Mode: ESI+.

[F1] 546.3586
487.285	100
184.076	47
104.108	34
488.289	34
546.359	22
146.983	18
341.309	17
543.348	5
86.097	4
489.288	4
A weak lead: LPC 18:0, C26H54NO7P, [M+Na]+. Eluted at 7.3 min.
Annotated peaks: 546.359: C26H54NNaO7P+ (precursor); 487.285: C23H45NaO7P+; 104.108: C5H14NO+; 86.097: C5H12N+

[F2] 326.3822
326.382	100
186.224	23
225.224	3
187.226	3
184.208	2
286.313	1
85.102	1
[M]+ of C22H48N; probably Didecyl-dimethylammonium, CCCCCCCCCC[N+](C)(C)CCCCCCCCCC or a near isomer. Likely class: Organonitrogen compounds. This scan alone may not settle the call. Eluted at 7.5 min.
Chance of each structure for C22H48N [M]+: Didecyl-dimethylammonium, CCCCCCCCCC[N+](C)(C)CCCCCCCCCC: 0.90; none of these: 0.10
Annotated peaks: 326.382: C22H48N+ (precursor); 186.224: C12H28N+; 184.208: C12H26N+

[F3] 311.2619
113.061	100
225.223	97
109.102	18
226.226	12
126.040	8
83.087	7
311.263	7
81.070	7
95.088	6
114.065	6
By mass alone: 109.102 C8H13+, 83.087 C6H11+. Candidate ion formulas, none certain: C19H35O3+ 0.40. Eluted at 7.5 min.

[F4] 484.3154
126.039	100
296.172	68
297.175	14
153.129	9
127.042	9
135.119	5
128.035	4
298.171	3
Likely formula C26H45NO5S ([M+H]+, ion C26H46NO5S+). Eluted at 7.7 min.
Annotated peaks: 296.172: C16H26NO2S+; 153.129: C10H17O+; 135.119: C10H15+; 128.035: C5H6NO3+

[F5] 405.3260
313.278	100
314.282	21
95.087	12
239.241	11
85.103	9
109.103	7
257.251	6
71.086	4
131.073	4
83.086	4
By mass alone: 109.103 C8H13+, 95.087 C7H11+, 85.103 C6H13+. Candidate ion formulas, none certain: C22H45O6+ 0.50. Eluted at 7.7 min.

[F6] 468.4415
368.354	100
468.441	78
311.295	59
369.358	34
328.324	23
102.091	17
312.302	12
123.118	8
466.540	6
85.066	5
Tentatively CCCCCCCCCCCCCCCCCC(=O)OCCN1C(C)(C)CC(O)CC1(C)C or a related isomer (C29H57NO3, [M+H]+). Likely class: Fatty Acyls. Eluted at 8.0 min.
Chance of each structure for C29H57NO3 [M+H]+: CCCCCCCCCCCCCCCCCC(=O)OCCN1C(C)(C)CC(O)CC1(C)C: 0.62; none of these: 0.38
Annotated peaks: 468.441: C29H58NO3+ (precursor); 368.354: C23H46NO2+; 328.324: C20H42NO2+; 311.295: C20H39O2+; 123.118: C9H15+; 102.091: C5H12NO+; 85.066: C5H9O+

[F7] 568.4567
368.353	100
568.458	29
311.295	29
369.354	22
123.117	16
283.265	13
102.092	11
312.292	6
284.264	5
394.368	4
Likely formula C33H61NO6 ([M+H]+, ion C33H62NO6+). Eluted at 8.1 min.
Chance of each structure for C33H61NO6 [M+H]+: CCCCCCCCCCCCCCCCCC(=O)OCCN1C(C)(C)CC(OC(=O)CCC(=O)O)CC1(C)C (in silico): 0.21; none of these: 0.79
Annotated peaks: 568.458: C33H62NO6+ (precursor); 394.368: C25H48NO2+; 368.353: C23H46NO2+; 312.292: C19H38NO2+; 311.295: C20H39O2+; 283.265: C18H35O2+; 123.117: C9H15+; 102.092: C5H12NO+

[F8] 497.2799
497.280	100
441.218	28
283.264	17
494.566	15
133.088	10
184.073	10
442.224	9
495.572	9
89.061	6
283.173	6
Precursor loses C4H8 to 441.218. By mass alone: 89.061 C4H9O2+. Possible markers: 89.061 (polyethylene glycol unit). Eluted at 8.1 min.

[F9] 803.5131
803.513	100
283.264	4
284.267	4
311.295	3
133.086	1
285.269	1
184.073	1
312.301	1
Tentative composition C40H76NaO14+. Another ion of the same compound would help confirm this. Eluted at 8.3 min.
Annotated peaks: 803.513: C40H76NaO14+ (precursor); 311.295: C20H39O2+; 283.264: C18H35O2+; 133.086: C6H13O3+

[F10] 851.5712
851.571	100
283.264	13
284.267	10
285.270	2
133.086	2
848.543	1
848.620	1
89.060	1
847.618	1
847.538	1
Tentative composition C42H84NaO15+. Eluted at 8.4 min.
Chance of each structure for C42H84O15 [M+Na]+: CCCCCCCCCCCCCCCC(=O)OCCOCCOCCOCCOCCOCCOCCOCCOCCOCCOCCOCCOCCO: 0.48; none of these: 0.52
Annotated peaks: 851.571: C42H84NaO15+ (precursor); 283.264: C18H35O2+; 133.086: C6H13O3+; 89.060: C4H9O2+

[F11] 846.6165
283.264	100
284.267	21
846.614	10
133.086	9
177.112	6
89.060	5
[M+NH4]+ of C42H84O15; probably CCCCCCCCCCCCCCCC(=O)OCCOCCOCCOCCOCCOCCOCCOCCOCCOCCOCCOCCOCCO or a near isomer. Likely class: Fatty Acyls. Eluted at 8.4 min.
Chance of each structure for C42H84O15 [M+NH4]+: CCCCCCCCCCCCCCCC(=O)OCCOCCOCCOCCOCCOCCOCCOCCOCCOCCOCCOCCOCCO: 0.73; none of these: 0.27
Annotated peaks: 846.614: C42H88NO15+ (precursor); 283.264: C18H35O2+; 177.112: C8H17O4+; 133.086: C6H13O3+; 89.060: C4H9O2+

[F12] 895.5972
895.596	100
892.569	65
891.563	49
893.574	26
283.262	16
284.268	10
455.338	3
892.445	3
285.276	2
Tentative composition C44H88NaO16+. This scan alone may not settle the call. Eluted at 8.4 min.

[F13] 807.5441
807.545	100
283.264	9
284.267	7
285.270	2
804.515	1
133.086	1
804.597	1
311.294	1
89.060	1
Composition C40H80NaO14+; not identified further. Another ion of the same compound would help confirm this. Eluted at 8.4 min.

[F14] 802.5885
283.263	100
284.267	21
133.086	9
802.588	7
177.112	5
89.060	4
[M+NH4]+ of C40H80O14; probably CCCCCCCCCCCCCCCC(=O)OCCOCCOCCOCCOCCOCCOCCOCCOCCOCCOCCOCCO or a near isomer. Likely class: Fatty Acyls. Eluted at 8.4 min.
Chance of each structure for C40H80O14 [M+NH4]+: CCCCCCCCCCCCCCCC(=O)OCCOCCOCCOCCOCCOCCOCCOCCOCCOCCOCCOCCO: 0.72; none of these: 0.28
Annotated peaks: 802.588: C40H84NO14+ (precursor); 283.263: C18H35O2+; 177.112: C8H17O4+; 133.086: C6H13O3+; 89.060: C4H9O2+

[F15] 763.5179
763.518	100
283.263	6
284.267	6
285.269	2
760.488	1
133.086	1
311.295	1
Composition C38H76NaO13+; not identified further. Another ion of the same compound would help confirm this. Eluted at 8.4 min.

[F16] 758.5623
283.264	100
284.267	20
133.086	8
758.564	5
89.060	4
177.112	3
[M+NH4]+ of C38H76O13; probably CCCCCCCCCCCCCCCC(=O)OCCOCCOCCOCCOCCOCCOCCOCCOCCOCCOCCO or a near isomer. Likely class: Fatty Acyls. Eluted at 8.4 min.
Chance of each structure for C38H76O13 [M+NH4]+: CCCCCCCCCCCCCCCC(=O)OCCOCCOCCOCCOCCOCCOCCOCCOCCOCCOCCO: 0.72; none of these: 0.28
Annotated peaks: 758.564: C38H80NO13+ (precursor); 283.264: C18H35O2+; 133.086: C6H13O3+; 89.060: C4H9O2+

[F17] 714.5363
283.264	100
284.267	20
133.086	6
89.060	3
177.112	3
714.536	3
[M+NH4]+ of C36H72O12; probably CCCCCCCCCCCCCCCC(=O)OCCOCCOCCOCCOCCOCCOCCOCCOCCOCCO or a near isomer. Likely class: Fatty Acyls. Eluted at 8.4 min.
Chance of each structure for C36H72O12 [M+NH4]+: CCCCCCCCCCCCCCCC(=O)OCCOCCOCCOCCOCCOCCOCCOCCOCCOCCO: 0.74; none of these: 0.26
Annotated peaks: 714.536: C36H76NO12+ (precursor); 283.264: C18H35O2+; 133.086: C6H13O3+

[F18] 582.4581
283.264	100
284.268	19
[M+NH4]+ of C30H60O9; probably CCCCCCCCCCCCCCCC(=O)OCCOCCOCCOCCOCCOCCOCCO or a near isomer. Eluted at 8.5 min.
Chance of each structure for C30H60O9 [M+NH4]+: CCCCCCCCCCCCCCCC(=O)OCCOCCOCCOCCOCCOCCOCCO: 0.75; none of these: 0.25
Annotated peaks: 283.264: C18H35O2+

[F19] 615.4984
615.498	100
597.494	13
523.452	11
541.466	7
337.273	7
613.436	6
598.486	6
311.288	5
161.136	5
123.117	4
Tentative composition C39H67O5+. Eluted at 8.7 min.
Annotated peaks: 615.498: C39H67O5+ (precursor); 597.494: C39H65O4+; 541.466: C36H61O3+; 523.452: C36H59O2+; 337.273: C21H37O3+; 123.117: C9H15+

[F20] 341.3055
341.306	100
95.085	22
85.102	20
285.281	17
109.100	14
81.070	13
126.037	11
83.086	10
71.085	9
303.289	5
Likely the lipid MG 18:0 (C21H42O4, [M+H-H2O]+). Eluted at 8.7 min.
Annotated peaks: 341.306: C21H41O3+ (precursor); 303.289: C18H39O3+; 285.281: C18H37O2+; 109.100: C8H13+; 95.085: C7H11+; 85.102: C6H13+; 83.086: C6H11+; 81.070: C6H9+; 71.085: C5H11+

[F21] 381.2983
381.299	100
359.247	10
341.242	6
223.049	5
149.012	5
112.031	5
Composition C21H42NaO4+; not identified further. Another ion of the same compound would help confirm this. Eluted at 8.7 min.

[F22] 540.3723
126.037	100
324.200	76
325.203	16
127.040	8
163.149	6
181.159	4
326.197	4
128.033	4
By mass alone: 163.149 C12H19+. Candidate ion formulas, none certain: C30H54NO5S+ 0.32. Eluted at 8.9 min.

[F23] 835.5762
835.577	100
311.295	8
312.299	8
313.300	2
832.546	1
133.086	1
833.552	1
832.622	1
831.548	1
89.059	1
Composition C42H84NaO14+; not identified further. Another ion of the same compound would help confirm this. Eluted at 9.0 min.

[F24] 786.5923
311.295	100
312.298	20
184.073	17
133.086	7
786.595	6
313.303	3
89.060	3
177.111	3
Tentatively CCCCCCCCCCCCCCCCCC(=O)OCCOCCOCCOCCOCCOCCOCCOCCOCCOCCOCCO or a related isomer (C40H80O13, [M+NH4]+). Likely class: Fatty Acyls. Eluted at 9.0 min.
Chance of each structure for C40H80O13 [M+NH4]+: CCCCCCCCCCCCCCCCCC(=O)OCCOCCOCCOCCOCCOCCOCCOCCOCCOCCOCCO: 0.66; none of these: 0.34
Annotated peaks: 786.595: C40H84NO13+ (precursor); 311.295: C20H39O2+; 133.086: C6H13O3+

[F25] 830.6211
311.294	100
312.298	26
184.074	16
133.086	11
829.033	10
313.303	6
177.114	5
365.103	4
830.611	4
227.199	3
[M+NH4]+ of C42H84O14; probably CCCCCCCCCCCCCCCCCC(=O)OCCOCCOCCOCCOCCOCCOCCOCCOCCOCCOCCOCCO or a near isomer. Likely class: Fatty Acyls. Eluted at 9.0 min.
Chance of each structure for C42H84O14 [M+NH4]+: CCCCCCCCCCCCCCCCCC(=O)OCCOCCOCCOCCOCCOCCOCCOCCOCCOCCOCCOCCO: 0.71; none of these: 0.29
Annotated peaks: 311.294: C20H39O2+; 177.114: C8H17O4+; 133.086: C6H13O3+

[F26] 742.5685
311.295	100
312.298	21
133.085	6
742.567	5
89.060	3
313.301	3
Tentatively CCCCCCCCCCCCCCCCCC(=O)OCCOCCOCCOCCOCCOCCOCCOCCOCCOCCO or a related isomer (C38H76O12, [M+NH4]+). Likely class: Fatty Acyls. Eluted at 9.0 min.
Chance of each structure for C38H76O12 [M+NH4]+: CCCCCCCCCCCCCCCCCC(=O)OCCOCCOCCOCCOCCOCCOCCOCCOCCOCCO: 0.69; none of these: 0.31
Annotated peaks: 742.567: C38H80NO12+ (precursor); 311.295: C20H39O2+; 133.085: C6H13O3+

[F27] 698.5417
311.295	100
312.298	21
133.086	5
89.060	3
[M+NH4]+ of C36H72O11; probably CCCCCCCCCCCCCCCCCC(=O)OCCOCCOCCOCCOCCOCCOCCOCCOCCO or a near isomer. Eluted at 9.1 min.
Chance of each structure for C36H72O11 [M+NH4]+: CCCCCCCCCCCCCCCCCC(=O)OCCOCCOCCOCCOCCOCCOCCOCCOCCO: 0.70; none of these: 0.30
Annotated peaks: 311.295: C20H39O2+; 133.086: C6H13O3+

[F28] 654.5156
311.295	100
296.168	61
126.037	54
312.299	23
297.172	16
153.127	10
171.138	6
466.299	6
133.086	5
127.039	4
Tentative composition C34H72NO10+. Eluted at 9.1 min.

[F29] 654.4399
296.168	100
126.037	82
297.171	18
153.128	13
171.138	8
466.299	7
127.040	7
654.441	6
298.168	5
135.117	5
Candidate ion formulas, none certain: C34H65NNaO7S+ 0.13. Eluted at 9.1 min.

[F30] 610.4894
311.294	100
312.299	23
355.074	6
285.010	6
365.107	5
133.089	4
Tentatively CCCCCCCCCCCCCCCCCC(=O)OCCOCCOCCOCCOCCOCCOCCO or a related isomer (C32H64O9, [M+NH4]+). Eluted at 9.1 min.
Chance of each structure for C32H64O9 [M+NH4]+: CCCCCCCCCCCCCCCCCC(=O)OCCOCCOCCOCCOCCOCCOCCO: 0.56; none of these: 0.44
Annotated peaks: 311.294: C20H39O2+

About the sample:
Source given for the study: food metagenome
Mass spectrometer: maXis
Preparation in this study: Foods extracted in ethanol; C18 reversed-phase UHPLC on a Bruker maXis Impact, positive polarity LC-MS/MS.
Dose: 1x dilution
Method: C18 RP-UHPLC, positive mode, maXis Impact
Material: food
Extract: ethanol
Data set: FOOD Project - Plate 1
MassIVE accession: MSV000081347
